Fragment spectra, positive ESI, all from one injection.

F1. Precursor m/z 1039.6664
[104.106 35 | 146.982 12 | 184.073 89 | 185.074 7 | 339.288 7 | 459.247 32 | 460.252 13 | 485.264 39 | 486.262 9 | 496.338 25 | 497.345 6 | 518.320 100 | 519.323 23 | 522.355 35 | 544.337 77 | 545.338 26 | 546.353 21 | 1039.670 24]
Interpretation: A weak lead: LPC 18:2, C26H50NO7P, [2M+H]+. This ion alone may not settle the call. Estimated probability 0.54. RT = 222 s.
Annotated peaks: 104.106 = C5H14NO+; 184.073 = C5H15NO4P+; 339.288 = C21H39O3+; 496.338 = C24H51NO7P+; 1039.670 = precursor

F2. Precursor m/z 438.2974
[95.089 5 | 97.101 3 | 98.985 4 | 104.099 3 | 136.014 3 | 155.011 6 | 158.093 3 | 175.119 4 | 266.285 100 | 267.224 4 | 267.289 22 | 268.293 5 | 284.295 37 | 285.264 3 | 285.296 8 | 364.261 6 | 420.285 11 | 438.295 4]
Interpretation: A weak lead: LPE O-16:1, C21H44NO6P, [M+H]+. A better scan would help confirm this. Estimated probability 0.61. RT = 224 s.
Annotated peaks: 155.011 = C3H8O5P+; 266.285 = C18H36N+; 284.295 = C18H38NO+; 364.261 = C18H39NO4P+ (C3H6O2 lost); 420.285 = C21H43NO5P+ (H2O lost); 438.295 = precursor

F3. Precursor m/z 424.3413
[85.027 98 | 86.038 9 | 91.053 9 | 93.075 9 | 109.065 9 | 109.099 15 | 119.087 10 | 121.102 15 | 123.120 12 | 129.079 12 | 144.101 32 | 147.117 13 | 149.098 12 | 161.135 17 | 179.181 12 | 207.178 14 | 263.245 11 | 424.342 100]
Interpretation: The ion is C25H46NO4+. RT = 226 s

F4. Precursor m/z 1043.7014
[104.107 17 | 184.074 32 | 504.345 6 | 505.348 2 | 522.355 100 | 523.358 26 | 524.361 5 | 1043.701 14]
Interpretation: The ion is C52H105N2O14P2+. Some main peaks are unassigned, so the spectrum may be mixed. RT = 227 s

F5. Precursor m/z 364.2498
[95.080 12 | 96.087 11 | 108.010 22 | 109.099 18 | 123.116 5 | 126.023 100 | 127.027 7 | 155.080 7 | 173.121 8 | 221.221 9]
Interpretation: [M+H]+ of C18H37NO4S; probably Tau-C16:0, CCCCCCCCCCCCCCCC(=O)NCCS(=O)(=O)O or a near isomer. A better scan would help confirm this. Estimated probability 0.74. RT = 228 s.
Annotated peaks: 123.116 = C9H15+; 126.023 = C2H8NO3S+
Ranked candidates for C18H37NO4S [M+H]+: Tau-C16:0, CCCCCCCCCCCCCCCC(=O)NCCS(=O)(=O)O (0.40); other (0.60)

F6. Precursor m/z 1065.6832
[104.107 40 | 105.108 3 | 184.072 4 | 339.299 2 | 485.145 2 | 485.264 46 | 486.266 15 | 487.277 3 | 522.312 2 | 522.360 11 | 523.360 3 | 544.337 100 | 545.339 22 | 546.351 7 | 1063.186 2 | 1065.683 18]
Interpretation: The ion is C52H104N2NaO14P2+. Some main peaks are unassigned, so the spectrum may be mixed. RT = 229 s

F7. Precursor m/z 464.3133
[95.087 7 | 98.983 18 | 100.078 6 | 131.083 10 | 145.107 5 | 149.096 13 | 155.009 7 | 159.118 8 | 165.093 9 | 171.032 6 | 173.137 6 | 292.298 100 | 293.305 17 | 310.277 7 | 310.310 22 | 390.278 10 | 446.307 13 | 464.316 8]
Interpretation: A weak lead: LPE O-18:2, C23H46NO6P, [M+H]+. Estimated probability 0.61. RT = 235 s.
Annotated peaks: 149.096 = C10H13O+; 292.298 = C20H38N+; 310.310 = C20H40NO+; 390.278 = C20H41NO4P+ (C3H6O2 lost); 464.316 = precursor

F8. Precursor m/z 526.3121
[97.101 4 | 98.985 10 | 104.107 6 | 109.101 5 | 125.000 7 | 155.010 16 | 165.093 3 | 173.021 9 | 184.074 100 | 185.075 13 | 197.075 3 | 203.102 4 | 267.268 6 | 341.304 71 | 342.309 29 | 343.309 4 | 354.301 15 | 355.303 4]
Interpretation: A weak lead: LPS 18:0, C24H48NO9P, [M+H]+. Estimated probability 0.56. RT = 244 s.
Annotated peaks: 97.101 = C7H13+; 98.985 = H4O4P+; 104.107 = C5H14NO+; 109.101 = C8H13+; 125.000 = C2H6O4P+; 155.010 = C3H8O5P+; 173.021 = C3H10O6P+; 184.074 = C5H15NO4P+; 267.268 = C18H35O+; 341.304 = C21H41O3+; 354.301 = C21H40NO3+

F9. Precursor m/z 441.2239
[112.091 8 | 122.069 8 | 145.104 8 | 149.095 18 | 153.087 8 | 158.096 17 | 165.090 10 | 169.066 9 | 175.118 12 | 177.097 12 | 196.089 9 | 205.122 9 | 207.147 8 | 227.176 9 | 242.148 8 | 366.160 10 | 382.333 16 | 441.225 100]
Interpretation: Ion formula probably C24H34NaO6+. A better scan would help confirm this. RT = 245 s

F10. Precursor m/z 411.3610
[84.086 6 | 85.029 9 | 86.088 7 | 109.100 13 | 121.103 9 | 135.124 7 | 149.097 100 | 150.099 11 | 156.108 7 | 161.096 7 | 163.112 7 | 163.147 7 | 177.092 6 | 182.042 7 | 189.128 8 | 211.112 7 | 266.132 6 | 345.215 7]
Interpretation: Ion formula probably C29H47O+. A better scan would help confirm this. Estimated probability 0.74. RT = 250 s.
Annotated peaks: 149.097 = C10H13O+; 161.096 = C11H13O+; 163.112 = C11H15O+; 163.147 = C12H19+; 189.128 = C13H17O+
Ranked candidates for C29H46O [M+H]+: 4alpha-methyl-5alpha-ergosta-8,14,24(28)-trien-3beta-ol, C=C(CCC(C)C1CC=C2C3=C(CCC21C)C1(C)CCC(O)C(C)C1CC3)C(C)C (0.10); C=C1C(=C)C2(C)C(CCC3C4CCC(C(C)CCCC(C)C)C4(C)CCC32)CC1=O (0.03); other (0.87)

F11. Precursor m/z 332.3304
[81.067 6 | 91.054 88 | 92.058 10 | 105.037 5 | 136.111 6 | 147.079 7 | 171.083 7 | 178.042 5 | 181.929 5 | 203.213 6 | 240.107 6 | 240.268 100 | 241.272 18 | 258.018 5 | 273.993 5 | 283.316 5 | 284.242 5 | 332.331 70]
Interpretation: The ion is C23H42N+. Likely class: Benzene and substituted derivatives. A better scan would help confirm this. Estimated probability 0.97. RT = 252 s.
Annotated peaks: 91.054 = C7H7+; 136.111 = C9H14N+; 240.268 = C16H34N+ (C7H8 lost); 332.331 = precursor

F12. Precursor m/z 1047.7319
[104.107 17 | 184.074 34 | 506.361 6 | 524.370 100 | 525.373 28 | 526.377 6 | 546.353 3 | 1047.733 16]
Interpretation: The ion is C52H109N2O14P2+. Some main peaks are unassigned, so the spectrum may be mixed. RT = 258 s

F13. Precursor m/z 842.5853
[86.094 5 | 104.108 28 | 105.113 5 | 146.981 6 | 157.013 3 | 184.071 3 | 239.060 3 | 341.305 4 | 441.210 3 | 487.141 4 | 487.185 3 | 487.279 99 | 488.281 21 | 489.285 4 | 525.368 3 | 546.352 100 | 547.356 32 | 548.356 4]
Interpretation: Ion formula probably C46H85NO10P+. A better scan would help confirm this. RT = 260 s

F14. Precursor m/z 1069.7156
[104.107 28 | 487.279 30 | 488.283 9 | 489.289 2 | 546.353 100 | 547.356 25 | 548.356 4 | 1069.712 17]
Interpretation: The ion is C52H108N2NaO14P2+. Some main peaks are unassigned, so the spectrum may be mixed. RT = 261 s

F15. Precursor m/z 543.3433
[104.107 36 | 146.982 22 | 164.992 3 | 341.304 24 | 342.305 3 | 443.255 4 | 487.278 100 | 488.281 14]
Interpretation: Ion formula probably C27H53NaO7P+. This ion alone may not settle the call. Estimated probability 0.76. RT = 263 s.
Annotated peaks: 146.982 = C2H5NaO4P+; 341.304 = C21H41O3+; 443.255 = C21H41NaO6P+; 487.278 = C23H45NaO7P+ (C4H8 lost)

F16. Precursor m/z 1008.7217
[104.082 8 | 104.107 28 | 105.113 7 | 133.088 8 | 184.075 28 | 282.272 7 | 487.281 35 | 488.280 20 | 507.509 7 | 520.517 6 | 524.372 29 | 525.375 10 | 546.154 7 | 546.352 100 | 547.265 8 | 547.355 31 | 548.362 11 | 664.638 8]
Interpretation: Low-mass fragments fit 105.113 C3H13N4+, 104.107 C5H14NO+, 104.082 C3H10N3O+. Commonly read as 104.107 (choline), though other structures fit. No confident formula. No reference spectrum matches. RT = 265 s

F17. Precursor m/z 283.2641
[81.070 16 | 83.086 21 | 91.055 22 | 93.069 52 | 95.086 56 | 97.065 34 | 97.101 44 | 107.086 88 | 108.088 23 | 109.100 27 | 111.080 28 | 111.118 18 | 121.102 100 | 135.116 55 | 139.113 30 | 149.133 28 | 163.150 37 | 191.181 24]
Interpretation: Likely formula C18H34O2 ([M+H]+, ion C18H35O2+). Estimated probability 0.86. RT = 266 s.
Annotated peaks: 81.070 = C6H9+; 83.086 = C6H11+; 91.055 = C7H7+; 93.069 = C7H9+; 95.086 = C7H11+; 97.065 = C6H9O+; 97.101 = C7H13+; 107.086 = C8H11+; 109.100 = C8H13+; 111.080 = C7H11O+; 111.118 = C8H15+; 121.102 = C9H13+; 135.116 = C10H15+; 149.133 = C11H17+

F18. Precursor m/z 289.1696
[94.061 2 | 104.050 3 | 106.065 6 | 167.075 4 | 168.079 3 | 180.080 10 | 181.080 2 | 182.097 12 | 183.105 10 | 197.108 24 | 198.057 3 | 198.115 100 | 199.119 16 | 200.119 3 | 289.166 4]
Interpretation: [M+H]+ of C20H20N2; best candidate, uncertain: DTPD, Cc1ccccc1Nc1ccc(Nc2ccccc2C)cc1. Likely class: Benzene and substituted derivatives. Estimated probability 0.67. RT = 271 s.
Annotated peaks: 106.065 = C7H8N+; 180.080 = C13H10N+; 182.097 = C13H12N+; 197.108 = C13H13N2+ (C7H8 lost); 198.115 = C13H14N2+•
Ranked candidates for C20H20N2 [M+H]+: DTPD, Cc1ccccc1Nc1ccc(Nc2ccccc2C)cc1 (0.67); 1-N,4-N-bis(4-methylphenyl)benzene-1,4-diamine, Cc1ccc(Nc2ccc(Nc3ccc(C)cc3)cc2)cc1 (0.08); 1-N,4-N-bis(3-methylphenyl)benzene-1,4-diamine, Cc1cccc(Nc2ccc(Nc3cccc(C)c3)cc2)c1 (0.03); other (0.22)

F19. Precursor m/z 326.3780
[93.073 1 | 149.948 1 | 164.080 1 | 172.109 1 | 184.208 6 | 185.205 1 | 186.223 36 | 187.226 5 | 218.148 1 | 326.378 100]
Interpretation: [M]+ of C22H48N; probably Didecyl-dimethylammonium, CCCCCCCCCC[N+](C)(C)CCCCCCCCCC or a near isomer. Likely class: Organonitrogen compounds. A better scan would help confirm this. Estimated probability 0.84. RT = 274 s.
Annotated peaks: 186.223 = C12H28N+; 326.378 = precursor
Ranked candidates for C22H48N [M]+: Didecyl-dimethylammonium, CCCCCCCCCC[N+](C)(C)CCCCCCCCCC (0.84); other (0.16)

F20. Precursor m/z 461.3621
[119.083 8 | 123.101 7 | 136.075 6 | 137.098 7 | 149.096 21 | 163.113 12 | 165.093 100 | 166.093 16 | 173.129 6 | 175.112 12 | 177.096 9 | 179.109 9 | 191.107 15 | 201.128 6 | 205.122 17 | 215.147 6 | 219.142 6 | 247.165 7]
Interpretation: Likely formula C29H48O4 ([M+H]+, ion C29H49O4+). RT = 276 s

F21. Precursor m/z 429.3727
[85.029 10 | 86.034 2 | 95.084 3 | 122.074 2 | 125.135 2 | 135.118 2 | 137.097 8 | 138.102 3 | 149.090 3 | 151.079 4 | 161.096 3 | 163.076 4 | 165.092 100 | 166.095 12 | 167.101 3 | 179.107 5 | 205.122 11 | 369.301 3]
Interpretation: The ion is C29H49O2+. A better scan would help confirm this. RT = 277 s

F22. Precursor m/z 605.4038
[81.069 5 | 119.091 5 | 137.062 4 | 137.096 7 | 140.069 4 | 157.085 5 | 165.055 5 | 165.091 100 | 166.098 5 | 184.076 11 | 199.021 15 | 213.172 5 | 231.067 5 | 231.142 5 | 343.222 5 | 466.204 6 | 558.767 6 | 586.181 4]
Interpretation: Ion formula probably C35H57O8+. Likely class: Prenol lipids. Estimated probability 0.86. RT = 279 s.
Annotated peaks: 81.069 = C6H9+; 137.096 = C9H13O+; 157.085 = C8H13O3+; 165.055 = C9H9O3+; 165.091 = C10H13O2+

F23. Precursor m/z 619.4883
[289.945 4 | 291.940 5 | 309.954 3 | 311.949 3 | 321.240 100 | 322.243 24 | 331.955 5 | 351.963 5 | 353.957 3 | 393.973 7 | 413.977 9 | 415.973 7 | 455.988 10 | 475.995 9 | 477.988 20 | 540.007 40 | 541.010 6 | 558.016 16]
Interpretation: The ion is C36H68NaO6+. Some main peaks are unassigned, so the spectrum may be mixed. RT = 281 s

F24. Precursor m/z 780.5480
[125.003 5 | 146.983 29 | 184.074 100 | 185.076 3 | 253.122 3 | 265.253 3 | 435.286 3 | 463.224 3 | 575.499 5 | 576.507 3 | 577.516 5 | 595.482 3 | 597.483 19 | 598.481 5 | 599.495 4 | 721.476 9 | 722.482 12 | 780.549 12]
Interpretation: Ion formula probably C42H80NNaO8P+. Estimated probability 0.62. RT = 287 s.
Annotated peaks: 721.476 = C39H71NaO8P+ (C3H9N lost); 722.482 = C39H72NaO8P+•; 780.549 = precursor

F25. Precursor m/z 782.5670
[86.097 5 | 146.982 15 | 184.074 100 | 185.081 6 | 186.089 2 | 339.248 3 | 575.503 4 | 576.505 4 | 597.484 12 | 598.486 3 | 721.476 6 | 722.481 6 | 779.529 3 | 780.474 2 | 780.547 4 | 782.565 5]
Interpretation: Ion formula probably C44H81NO8P+. Likely class: Glycerophospholipids. Estimated probability 0.70. RT = 288 s.
Annotated peaks: 86.097 = C5H12N+; 184.074 = C5H15NO4P+; 185.081 = C9H13O4+; 597.484 = C32H70O7P+; 782.565 = precursor

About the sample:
Organism: Mus musculus
Mass spectrometer: impact
Genotype: ApoE knockout
Material: feces
Data set: ApoE-Knockout Mice Hypoxia Antibiotics
